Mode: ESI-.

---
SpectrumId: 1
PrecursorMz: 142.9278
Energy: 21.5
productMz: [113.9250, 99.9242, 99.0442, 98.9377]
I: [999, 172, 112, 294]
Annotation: Reads as inorganic or metal-containing ion. Confidence 0.80. It comes off at 13.7 min.

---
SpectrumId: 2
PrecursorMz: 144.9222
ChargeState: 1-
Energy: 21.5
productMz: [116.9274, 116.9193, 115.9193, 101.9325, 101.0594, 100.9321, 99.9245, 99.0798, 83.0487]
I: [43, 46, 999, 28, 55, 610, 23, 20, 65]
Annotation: Reads as inorganic or metal-containing ion. Confidence 0.80. It comes off at 13.7 min.

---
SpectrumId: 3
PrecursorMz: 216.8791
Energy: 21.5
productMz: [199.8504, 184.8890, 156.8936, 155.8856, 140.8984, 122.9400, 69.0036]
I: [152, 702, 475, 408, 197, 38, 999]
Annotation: Reads as inorganic or metal-containing ion. Confidence 0.80. It comes off at 13.7 min.

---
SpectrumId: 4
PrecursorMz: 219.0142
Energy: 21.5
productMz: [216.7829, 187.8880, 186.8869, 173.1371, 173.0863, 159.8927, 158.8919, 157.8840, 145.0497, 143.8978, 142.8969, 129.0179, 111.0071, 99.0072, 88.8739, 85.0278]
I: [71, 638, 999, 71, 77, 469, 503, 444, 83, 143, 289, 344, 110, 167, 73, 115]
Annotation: Reads as inorganic or metal-containing ion. Confidence 0.80. The spectrum may be mixed. It comes off at 13.7 min.

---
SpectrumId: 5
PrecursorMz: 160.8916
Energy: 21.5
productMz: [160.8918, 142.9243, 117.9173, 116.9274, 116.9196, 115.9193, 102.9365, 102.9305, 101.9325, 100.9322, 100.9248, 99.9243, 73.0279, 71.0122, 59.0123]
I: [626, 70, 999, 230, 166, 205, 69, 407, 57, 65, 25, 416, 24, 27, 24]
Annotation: Reads as inorganic or metal-containing ion. Confidence 0.80. The spectrum may be mixed. It comes off at 13.7 min.

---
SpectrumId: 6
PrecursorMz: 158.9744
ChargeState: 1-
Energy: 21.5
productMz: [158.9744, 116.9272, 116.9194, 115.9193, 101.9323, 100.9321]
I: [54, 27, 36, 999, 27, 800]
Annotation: Reads as inorganic or metal-containing ion. Confidence 0.80. It comes off at 13.7 min.

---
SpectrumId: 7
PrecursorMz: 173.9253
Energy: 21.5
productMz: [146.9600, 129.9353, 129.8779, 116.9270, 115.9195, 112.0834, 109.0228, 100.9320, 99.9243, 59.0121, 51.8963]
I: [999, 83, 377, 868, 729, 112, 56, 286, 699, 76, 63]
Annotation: Reads as inorganic or metal-containing ion. Confidence 0.80. It comes off at 13.7 min.

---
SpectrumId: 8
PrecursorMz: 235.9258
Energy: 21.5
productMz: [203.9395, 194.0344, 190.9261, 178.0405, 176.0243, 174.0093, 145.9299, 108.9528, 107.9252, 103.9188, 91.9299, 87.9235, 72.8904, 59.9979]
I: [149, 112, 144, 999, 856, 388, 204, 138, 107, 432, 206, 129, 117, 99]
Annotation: Reads as inorganic or metal-containing ion. Confidence 0.80. It comes off at 13.7 min.

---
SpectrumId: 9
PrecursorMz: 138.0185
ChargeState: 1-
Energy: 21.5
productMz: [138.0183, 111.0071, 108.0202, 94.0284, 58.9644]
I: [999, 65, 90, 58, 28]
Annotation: Reads as inorganic or metal-containing ion. This scan alone may not settle the call. Confidence 0.78. It comes off at 13.7 min.

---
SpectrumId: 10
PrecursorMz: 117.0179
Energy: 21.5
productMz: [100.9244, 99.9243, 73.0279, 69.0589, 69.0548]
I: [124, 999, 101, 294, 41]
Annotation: Reads as inorganic or metal-containing ion. This scan alone may not settle the call. Confidence 0.78. The spectrum may be mixed. It comes off at 13.7 min.

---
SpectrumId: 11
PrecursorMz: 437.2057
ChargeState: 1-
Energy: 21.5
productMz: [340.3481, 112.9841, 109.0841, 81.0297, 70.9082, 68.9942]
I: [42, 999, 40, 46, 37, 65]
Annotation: Tentative composition C23H30N2NaO5-. This ion alone may not settle the call. It comes off at 13.7 min.

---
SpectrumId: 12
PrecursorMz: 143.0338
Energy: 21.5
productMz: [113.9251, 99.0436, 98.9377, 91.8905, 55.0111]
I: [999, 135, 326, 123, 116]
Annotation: Reads as inorganic or metal-containing ion. Confidence 0.80. The spectrum may be mixed. It comes off at 13.7 min.

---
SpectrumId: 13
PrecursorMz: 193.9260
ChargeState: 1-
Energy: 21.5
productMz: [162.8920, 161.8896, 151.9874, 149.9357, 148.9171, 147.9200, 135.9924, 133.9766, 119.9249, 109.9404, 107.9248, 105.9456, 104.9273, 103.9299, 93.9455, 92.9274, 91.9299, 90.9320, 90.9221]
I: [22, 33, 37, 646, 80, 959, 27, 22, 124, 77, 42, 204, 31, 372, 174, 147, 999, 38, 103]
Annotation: Reads as inorganic or metal-containing ion. Confidence 0.80. It comes off at 13.7 min.

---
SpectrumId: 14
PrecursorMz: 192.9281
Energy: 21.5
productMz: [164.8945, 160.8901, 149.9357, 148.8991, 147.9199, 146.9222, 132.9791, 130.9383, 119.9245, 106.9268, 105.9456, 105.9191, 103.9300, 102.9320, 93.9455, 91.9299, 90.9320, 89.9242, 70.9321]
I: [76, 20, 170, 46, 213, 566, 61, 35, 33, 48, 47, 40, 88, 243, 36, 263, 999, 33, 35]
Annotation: Reads as inorganic or metal-containing ion. Confidence 0.80. It comes off at 13.8 min.

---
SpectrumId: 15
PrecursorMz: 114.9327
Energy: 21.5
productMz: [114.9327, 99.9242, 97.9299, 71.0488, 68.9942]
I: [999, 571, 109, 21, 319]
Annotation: Reads as inorganic or metal-containing ion. This scan alone may not settle the call. Confidence 0.78. It comes off at 13.8 min.

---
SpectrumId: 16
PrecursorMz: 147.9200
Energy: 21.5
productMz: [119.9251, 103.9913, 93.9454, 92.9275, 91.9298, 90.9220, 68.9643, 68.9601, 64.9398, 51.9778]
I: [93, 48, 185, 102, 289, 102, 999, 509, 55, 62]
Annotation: Reads as inorganic or metal-containing ion. Confidence 0.80. It comes off at 13.8 min.

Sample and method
Species: Solanum lycopersicum
MS platform: Thermo Q Exactive Plus Orbitrap
Preparation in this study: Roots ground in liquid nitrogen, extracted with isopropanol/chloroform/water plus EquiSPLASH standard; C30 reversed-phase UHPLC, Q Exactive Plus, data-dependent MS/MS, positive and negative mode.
Strain: Moneymaker
Method: C30 reversed phase, negative mode
Extract: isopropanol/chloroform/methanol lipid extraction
Material: roots
Treatment: hypoxia (48 h waterlogging)
Dataset: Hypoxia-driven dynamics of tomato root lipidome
